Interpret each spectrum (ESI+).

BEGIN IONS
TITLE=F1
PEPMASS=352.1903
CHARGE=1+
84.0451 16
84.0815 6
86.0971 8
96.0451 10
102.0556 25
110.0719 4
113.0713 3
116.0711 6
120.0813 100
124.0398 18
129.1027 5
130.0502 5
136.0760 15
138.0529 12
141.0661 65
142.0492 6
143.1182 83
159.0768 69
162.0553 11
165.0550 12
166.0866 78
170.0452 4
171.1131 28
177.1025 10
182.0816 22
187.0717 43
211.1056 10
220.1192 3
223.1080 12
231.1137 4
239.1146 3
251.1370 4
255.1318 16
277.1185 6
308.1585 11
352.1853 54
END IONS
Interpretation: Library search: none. Ranked ion formulas (unconfirmed): C14H30N3O5S+, score 0.33. Fragments with one fitting formula: 159.0768 C6H11N2O3+, 143.1182 C7H15N2O+, 120.0813 C8H10N+. Commonly read as 120.0813 (phenylalanine immonium), though other structures fit. Retention time: 151 s.

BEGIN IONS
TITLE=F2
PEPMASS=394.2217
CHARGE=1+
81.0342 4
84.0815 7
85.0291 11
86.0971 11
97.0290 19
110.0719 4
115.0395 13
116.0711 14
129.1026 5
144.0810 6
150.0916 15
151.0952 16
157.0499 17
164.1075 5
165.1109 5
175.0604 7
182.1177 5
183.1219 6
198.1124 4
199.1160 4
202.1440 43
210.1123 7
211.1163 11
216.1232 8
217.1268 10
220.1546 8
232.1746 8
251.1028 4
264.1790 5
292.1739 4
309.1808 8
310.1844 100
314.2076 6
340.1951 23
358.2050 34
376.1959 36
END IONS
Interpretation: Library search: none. No formula scored well. Fragments with one fitting formula: 150.0916 C9H12NO+, 116.0711 C5H10NO2+, 97.0290 C5H5O2+. Retention time: 145 s.

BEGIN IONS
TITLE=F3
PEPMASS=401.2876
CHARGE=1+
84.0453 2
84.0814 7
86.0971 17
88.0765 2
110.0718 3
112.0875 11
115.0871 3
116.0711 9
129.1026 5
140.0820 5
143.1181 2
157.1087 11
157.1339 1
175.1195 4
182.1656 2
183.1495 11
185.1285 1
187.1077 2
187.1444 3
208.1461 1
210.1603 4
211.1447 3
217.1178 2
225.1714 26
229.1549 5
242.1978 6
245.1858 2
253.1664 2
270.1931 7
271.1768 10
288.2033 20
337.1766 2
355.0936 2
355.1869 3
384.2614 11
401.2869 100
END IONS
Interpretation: Peaks explained: 384.2614 C18H34N5O4+, 288.2033 C12H26N5O3+, 225.1714 C11H21N4O+, 86.0971 C5H12N+. [M+H]+ of C18H36N6O4; probably isoleucylleucylarginine, CCC(C)C(N)C(=O)NC(CC(C)C)C(=O)NC(CCCN=C(N)N)C(=O)O or a near isomer. (p = 0.82). Retention time: 166 s.

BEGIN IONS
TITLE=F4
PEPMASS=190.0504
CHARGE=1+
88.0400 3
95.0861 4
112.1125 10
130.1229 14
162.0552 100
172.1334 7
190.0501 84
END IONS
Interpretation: Tentatively Kynurenic acid, O=C(O)c1cc(=O)c2ccccc2[nH]1 (C10H7NO3, [M+H]+). (p = 0.61). Retention time: 160 s.
Structure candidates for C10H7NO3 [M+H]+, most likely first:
- Kynurenic acid, O=C(O)c1cc(=O)c2ccccc2[nH]1: 61%
- 8-hydroxy-2-quinolinecarboxylic acid, O=C(O)c1ccc2cccc(O)c2n1: 10%
- not listed: 29%

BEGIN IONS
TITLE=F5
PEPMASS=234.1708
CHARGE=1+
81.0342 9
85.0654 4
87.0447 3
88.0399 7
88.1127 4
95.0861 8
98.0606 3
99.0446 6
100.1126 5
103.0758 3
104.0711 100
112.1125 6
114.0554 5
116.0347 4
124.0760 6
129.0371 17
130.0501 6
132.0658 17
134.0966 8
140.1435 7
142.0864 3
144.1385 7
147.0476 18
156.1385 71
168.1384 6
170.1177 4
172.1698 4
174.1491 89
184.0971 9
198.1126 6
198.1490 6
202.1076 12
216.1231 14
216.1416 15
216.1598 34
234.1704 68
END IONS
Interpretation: C11H24NO4+; most likely C11H23NO4 as [M+H]+. No structure assigned. (p = 0.82). Retention time: 171 s.

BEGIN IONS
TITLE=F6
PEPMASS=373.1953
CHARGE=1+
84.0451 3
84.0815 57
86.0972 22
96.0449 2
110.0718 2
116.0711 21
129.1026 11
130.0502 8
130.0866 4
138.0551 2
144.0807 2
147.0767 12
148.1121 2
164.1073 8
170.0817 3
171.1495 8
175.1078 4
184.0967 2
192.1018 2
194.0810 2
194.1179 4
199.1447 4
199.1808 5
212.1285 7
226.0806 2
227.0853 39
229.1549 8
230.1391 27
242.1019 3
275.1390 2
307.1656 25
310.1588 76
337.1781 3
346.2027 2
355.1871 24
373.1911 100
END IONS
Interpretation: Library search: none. No formula scored well. Fragments with one fitting formula: 116.0711 C5H10NO2+, 86.0972 C5H12N+, 84.0815 C5H10N+. Commonly read as 86.0972 (leucine or isoleucine immonium), 84.0815 (lysine or pipecolate immonium), though other structures fit. Retention time: 147 s.

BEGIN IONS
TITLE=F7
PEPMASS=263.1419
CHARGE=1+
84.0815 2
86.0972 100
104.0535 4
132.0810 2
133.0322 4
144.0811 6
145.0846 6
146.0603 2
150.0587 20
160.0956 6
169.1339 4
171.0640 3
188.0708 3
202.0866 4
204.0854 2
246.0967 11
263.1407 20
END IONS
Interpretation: Tentatively Leu-met, CSCCC(NC(=O)C(N)CC(C)C)C(=O)O or a related isomer (C11H22N2O3S, [M+H]+). This scan alone may not settle the call. (p = 0.61). Retention time: 143 s.
Structure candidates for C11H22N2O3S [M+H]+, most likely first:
- Leu-met, CSCCC(NC(=O)C(N)CC(C)C)C(=O)O: 18%
- H-Ile-Met-OH, CCC(C)C(N)C(=O)NC(CCSC)C(=O)O: 5%
- not listed: 77%

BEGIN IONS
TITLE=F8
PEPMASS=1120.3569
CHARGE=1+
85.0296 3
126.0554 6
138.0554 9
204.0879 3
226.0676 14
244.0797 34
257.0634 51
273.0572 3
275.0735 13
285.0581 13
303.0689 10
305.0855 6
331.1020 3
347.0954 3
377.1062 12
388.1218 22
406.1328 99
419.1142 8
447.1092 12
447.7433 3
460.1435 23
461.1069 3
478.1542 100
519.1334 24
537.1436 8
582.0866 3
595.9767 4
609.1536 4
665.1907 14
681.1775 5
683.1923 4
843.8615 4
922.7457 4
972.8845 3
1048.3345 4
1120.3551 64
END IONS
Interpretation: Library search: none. No formula scored well. Fragments with one fitting formula: 138.0554 C7H8NO2+, 126.0554 C6H8NO2+. Retention time: 145 s.

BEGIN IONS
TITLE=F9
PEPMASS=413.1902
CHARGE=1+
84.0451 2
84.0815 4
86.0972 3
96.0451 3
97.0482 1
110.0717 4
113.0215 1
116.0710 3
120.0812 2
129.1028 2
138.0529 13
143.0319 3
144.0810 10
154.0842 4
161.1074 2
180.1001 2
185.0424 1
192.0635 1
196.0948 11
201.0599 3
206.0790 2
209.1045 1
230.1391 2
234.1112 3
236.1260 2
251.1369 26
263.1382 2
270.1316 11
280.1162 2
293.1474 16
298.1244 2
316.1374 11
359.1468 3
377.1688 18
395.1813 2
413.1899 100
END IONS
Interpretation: Tentative composition C17H30N2NaO8+. (p = 0.56). Retention time: 142 s.

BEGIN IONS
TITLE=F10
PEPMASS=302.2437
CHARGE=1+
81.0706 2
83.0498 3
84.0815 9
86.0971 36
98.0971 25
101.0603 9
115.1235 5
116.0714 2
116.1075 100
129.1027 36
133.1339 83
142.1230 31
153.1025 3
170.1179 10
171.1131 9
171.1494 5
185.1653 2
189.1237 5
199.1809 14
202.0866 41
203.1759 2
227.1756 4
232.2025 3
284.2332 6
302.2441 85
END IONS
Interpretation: C15H32N3O3+; most likely C15H31N3O3 as [M+H]+. No structure assigned. (p = 0.79). Retention time: 150 s.

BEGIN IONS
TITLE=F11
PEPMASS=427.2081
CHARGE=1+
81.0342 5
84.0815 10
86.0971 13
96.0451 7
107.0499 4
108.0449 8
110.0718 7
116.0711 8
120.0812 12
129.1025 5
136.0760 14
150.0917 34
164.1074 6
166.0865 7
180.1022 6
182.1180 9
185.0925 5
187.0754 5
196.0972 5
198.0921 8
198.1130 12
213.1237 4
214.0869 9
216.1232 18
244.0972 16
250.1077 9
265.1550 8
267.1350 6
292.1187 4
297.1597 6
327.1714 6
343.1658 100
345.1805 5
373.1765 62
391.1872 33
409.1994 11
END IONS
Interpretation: Peaks explained: 391.1872 C20H27N2O6+, 373.1765 C20H25N2O5+, 343.1658 C19H23N2O4+, 150.0917 C9H12NO+. Tentative composition C20H31N2O8+. (p = 0.50). Retention time: 165 s.

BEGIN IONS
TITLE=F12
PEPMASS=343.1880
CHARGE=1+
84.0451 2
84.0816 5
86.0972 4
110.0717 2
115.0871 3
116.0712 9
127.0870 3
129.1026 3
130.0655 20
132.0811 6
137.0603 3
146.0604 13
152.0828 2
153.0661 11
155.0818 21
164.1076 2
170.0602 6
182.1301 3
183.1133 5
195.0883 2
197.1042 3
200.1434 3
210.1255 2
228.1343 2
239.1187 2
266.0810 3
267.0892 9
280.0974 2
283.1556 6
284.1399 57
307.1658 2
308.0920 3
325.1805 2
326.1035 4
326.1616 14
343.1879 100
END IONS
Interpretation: Peaks explained: 284.1399 C16H18N3O2+, 155.0818 C7H11N2O2+, 130.0655 C9H8N+. Tentative composition C17H23N6O2+. (p = 0.71). Retention time: 129 s.
Structure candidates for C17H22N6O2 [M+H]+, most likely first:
- NC(N)=NCCCC1NC(=O)C(Cc2c[nH]c3ccccc23)NC1=O: 18%
- not listed: 82%

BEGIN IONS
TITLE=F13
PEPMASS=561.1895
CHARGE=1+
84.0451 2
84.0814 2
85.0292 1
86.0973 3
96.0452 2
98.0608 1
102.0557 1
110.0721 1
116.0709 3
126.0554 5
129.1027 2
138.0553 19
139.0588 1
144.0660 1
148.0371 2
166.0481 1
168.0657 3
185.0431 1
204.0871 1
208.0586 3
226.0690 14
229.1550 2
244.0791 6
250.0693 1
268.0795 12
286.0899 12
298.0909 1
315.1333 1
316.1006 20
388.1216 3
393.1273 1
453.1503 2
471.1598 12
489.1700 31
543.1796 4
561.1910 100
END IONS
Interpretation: C21H34N2NaO14+; most likely C21H34N2O14 as [M+Na]+. No structure assigned. (p = 0.86). Retention time: 133 s.
Structure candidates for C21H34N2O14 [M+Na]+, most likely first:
- (DAG)(NAM)-None, CC(=O)NC1C(OC2C(CO)OC(O)C(NC(C)=O)C2OC(C)C(=O)O)OC(COC(C)=O)C(O)C1O: 19%
- CC(=O)NC1C(OC2C(CO)OC(O)C(NC(C)=O)C2OC(C)C(=O)O)OC(CO)C(OC(C)=O)C1O (in silico): 3%
- not listed: 78%

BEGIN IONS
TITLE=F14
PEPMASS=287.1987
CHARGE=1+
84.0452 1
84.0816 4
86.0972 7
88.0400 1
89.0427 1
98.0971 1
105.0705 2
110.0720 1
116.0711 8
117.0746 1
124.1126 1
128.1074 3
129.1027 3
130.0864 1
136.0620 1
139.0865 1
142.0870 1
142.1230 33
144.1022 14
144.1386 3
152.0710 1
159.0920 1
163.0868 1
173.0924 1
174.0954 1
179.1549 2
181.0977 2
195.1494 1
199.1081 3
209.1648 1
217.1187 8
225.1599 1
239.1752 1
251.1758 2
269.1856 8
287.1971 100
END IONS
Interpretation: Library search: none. No formula scored well. Fragments with one fitting formula: 144.1022 C7H14NO2+, 142.1230 C8H16NO+, 116.0711 C5H10NO2+. Retention time: 151 s.

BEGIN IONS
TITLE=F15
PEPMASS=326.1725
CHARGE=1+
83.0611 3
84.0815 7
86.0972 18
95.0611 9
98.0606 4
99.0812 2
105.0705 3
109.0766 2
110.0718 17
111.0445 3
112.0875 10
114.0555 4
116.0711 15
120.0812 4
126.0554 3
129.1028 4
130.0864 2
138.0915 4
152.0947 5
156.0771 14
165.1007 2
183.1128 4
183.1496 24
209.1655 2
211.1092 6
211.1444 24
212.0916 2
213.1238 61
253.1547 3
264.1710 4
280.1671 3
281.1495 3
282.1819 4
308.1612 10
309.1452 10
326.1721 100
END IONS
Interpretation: Peaks explained: 213.1238 C10H17N2O3+, 211.1444 C11H19N2O2+, 183.1496 C10H19N2O+. Tentatively O=C(O)C1CCCN1C(=O)C1CCCN1C(=O)C1CC(O)CN1 or a related isomer (C15H23N3O5, [M+H]+). (p = 0.56). Retention time: 156 s.
Structure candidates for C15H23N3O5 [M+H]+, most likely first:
- O=C(O)C1CCCN1C(=O)C1CCCN1C(=O)C1CC(O)CN1: 56%
- not listed: 44%

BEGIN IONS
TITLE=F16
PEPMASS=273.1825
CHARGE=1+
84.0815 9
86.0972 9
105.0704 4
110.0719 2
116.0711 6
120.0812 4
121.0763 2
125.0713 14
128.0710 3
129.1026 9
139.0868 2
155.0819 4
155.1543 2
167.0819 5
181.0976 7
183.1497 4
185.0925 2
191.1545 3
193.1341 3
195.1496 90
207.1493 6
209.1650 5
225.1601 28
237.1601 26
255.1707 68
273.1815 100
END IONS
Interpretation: C13H25N2O4+; most likely C13H24N2O4 as [M+H]+. No structure assigned. (p = 0.71). Retention time: 141 s.

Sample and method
Species: Mus musculus
Acquired on: Q Exactive
Study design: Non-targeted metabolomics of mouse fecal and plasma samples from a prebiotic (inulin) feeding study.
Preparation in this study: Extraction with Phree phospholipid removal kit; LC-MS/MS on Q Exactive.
Sample metadata: extract: Phree phospholipid removal kit; material: feces; treatment: inulin prebiotic
Dataset: Plasma and Fecal Samples
